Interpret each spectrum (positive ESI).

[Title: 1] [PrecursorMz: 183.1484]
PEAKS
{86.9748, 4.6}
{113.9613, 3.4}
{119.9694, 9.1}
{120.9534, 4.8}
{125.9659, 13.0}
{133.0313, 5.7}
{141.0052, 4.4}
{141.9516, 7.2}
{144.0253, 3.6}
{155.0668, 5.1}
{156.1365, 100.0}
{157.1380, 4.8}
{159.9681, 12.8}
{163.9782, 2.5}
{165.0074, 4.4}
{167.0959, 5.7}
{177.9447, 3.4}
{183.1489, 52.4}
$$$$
C10H19N2O+; most likely C10H18N2O as [M+H]+. No structure assigned. This scan alone may not settle the call. Retention time: 4.9 min.
Peaks:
183.1489: precursor
156.1365: C9H18NO+

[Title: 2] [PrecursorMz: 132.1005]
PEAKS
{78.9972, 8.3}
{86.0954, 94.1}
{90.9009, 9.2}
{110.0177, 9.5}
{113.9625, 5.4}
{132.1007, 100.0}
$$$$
Best ion formula, uncertain: C6H14NO2+. Retention time: 5.1 min.
Possible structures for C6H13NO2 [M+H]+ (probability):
11% Leucine, CC(C)CC(N)C(=O)O
89% none of these
Peaks:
132.1007: precursor
86.0954: C5H12N+

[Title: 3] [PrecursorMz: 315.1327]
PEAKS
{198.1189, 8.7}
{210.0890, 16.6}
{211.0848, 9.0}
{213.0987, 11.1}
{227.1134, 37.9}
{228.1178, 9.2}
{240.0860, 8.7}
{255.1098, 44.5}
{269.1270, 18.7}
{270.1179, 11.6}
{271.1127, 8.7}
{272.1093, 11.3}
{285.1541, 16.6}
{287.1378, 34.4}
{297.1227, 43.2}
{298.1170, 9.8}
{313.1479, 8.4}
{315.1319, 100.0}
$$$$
C17H19N2O4+; most likely C17H18N2O4 as [M+H]+. No structure assigned. Retention time: 5.2 min.

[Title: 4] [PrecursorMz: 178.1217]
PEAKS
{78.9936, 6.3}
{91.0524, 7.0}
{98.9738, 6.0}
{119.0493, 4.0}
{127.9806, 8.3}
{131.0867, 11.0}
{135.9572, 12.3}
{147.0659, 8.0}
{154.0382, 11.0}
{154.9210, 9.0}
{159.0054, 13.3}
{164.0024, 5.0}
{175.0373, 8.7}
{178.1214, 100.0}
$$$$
Best ion formula, uncertain: C11H16NO+. Retention time: 5.1 min.

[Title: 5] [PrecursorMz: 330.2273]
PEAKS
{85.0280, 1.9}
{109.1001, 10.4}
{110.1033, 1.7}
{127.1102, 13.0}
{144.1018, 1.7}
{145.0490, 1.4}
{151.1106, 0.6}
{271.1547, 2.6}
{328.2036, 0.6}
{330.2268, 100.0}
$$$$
C17H32NO5+; most likely C17H31NO5 as [M+H]+. No structure assigned. Retention time: 5.0 min.
Peaks:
330.2268: precursor
151.1106: C10H15O+
145.0490: C6H9O4+
144.1018: C7H14NO2+
127.1102: C8H15O+
109.1001: C8H13+
85.0280: C4H5O2+

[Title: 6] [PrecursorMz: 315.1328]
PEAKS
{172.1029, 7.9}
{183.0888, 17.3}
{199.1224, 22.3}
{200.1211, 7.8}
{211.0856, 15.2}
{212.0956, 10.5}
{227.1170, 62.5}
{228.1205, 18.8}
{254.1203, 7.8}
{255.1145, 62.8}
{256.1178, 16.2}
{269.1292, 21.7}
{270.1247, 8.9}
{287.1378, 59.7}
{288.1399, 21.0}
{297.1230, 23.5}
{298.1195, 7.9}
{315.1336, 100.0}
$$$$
C17H19N2O4+; most likely C17H18N2O4 as [M+H]+. No structure assigned. Retention time: 5.3 min.
Peaks:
315.1336: precursor
297.1230: C17H17N2O3+
287.1378: C16H19N2O3+
227.1170: C14H15N2O+
211.0856: C13H11N2O+
199.1224: C13H15N2+

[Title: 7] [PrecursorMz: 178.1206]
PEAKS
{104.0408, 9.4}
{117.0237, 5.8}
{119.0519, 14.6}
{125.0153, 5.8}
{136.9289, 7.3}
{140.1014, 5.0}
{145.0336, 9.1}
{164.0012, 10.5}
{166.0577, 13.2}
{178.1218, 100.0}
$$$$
Best ion formula, uncertain: C11H16NO+. This scan alone may not settle the call. Retention time: 4.9 min.

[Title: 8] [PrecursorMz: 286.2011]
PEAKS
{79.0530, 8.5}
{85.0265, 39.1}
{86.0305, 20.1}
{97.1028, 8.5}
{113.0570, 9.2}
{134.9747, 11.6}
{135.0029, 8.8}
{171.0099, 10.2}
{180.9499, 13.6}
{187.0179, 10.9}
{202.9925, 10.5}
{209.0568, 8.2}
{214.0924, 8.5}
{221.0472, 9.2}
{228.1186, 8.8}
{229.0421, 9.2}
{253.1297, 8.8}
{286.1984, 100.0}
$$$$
Best ion formula, uncertain: C15H28NO4+. Retention time: 5.0 min.

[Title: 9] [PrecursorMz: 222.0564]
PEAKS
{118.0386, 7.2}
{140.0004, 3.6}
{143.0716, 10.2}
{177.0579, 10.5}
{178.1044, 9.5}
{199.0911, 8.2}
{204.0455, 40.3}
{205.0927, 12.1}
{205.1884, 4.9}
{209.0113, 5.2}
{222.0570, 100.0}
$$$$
Best ion formula, uncertain: C11H12NO2S+. This scan alone may not settle the call. Retention time: 5.0 min.

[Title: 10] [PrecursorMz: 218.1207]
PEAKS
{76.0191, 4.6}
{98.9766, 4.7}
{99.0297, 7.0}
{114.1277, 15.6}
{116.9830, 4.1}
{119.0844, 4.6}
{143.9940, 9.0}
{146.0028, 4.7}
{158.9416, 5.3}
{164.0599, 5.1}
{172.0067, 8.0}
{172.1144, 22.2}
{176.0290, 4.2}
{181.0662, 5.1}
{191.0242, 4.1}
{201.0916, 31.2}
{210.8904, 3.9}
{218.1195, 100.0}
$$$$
Best ion formula, uncertain: C10H20NO2S+. Retention time: 5.0 min.
Peaks:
218.1195: precursor
201.0916: C10H17O2S+
172.1144: C9H18NS+
119.0844: C9H11+
114.1277: C7H16N+

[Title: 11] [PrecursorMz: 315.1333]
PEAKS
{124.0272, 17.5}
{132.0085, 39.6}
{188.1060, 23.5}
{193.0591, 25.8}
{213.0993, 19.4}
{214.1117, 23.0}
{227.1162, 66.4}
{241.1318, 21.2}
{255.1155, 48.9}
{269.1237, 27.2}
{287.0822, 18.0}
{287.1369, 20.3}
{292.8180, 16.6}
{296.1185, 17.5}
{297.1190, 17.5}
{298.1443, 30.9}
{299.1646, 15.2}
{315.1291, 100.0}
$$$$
C17H19N2O4+; most likely C17H18N2O4 as [M+H]+. No structure assigned. Retention time: 5.3 min.

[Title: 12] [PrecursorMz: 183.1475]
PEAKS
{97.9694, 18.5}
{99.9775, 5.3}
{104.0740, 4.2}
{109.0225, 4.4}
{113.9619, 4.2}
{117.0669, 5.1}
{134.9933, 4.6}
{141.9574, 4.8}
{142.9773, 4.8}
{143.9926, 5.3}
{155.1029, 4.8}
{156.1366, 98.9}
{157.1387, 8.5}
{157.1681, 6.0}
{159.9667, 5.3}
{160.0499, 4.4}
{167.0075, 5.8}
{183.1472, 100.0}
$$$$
C10H19N2O+; most likely C10H18N2O as [M+H]+. No structure assigned. This scan alone may not settle the call. Retention time: 4.9 min.
Peaks:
183.1472: precursor
156.1366: C9H18NO+

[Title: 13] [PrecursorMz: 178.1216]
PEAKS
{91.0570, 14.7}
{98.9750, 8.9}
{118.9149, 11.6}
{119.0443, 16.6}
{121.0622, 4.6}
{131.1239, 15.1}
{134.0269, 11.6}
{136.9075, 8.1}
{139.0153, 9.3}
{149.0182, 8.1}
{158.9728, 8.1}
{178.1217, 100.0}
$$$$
Best ion formula, uncertain: C11H16NO+. This scan alone may not settle the call. Retention time: 5.1 min.

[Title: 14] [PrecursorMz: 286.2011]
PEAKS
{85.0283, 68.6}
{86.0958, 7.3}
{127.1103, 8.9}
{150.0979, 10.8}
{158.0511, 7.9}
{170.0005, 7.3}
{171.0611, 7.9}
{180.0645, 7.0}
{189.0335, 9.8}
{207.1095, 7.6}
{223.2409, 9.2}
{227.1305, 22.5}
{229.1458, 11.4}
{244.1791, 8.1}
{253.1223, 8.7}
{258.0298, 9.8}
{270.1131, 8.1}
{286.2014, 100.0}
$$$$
Ion formula C15H28NO4+; adduct and structure open. Retention time: 5.0 min.

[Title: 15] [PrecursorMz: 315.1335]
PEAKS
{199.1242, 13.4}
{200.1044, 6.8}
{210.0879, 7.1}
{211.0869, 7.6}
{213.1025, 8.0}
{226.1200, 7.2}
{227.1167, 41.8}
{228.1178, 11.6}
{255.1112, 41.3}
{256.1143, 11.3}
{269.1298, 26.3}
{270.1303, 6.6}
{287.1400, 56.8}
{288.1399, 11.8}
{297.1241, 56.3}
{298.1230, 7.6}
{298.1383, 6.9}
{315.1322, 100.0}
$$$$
Ion formula C17H19N2O4+; adduct and structure open. This scan alone may not settle the call. Retention time: 5.3 min.

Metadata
Source: Mus musculus
Acquired on: maXis
Study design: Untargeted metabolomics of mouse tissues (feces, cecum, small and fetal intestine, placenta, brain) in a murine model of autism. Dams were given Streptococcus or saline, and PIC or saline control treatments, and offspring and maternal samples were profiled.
Title: CalTech murine model autism study
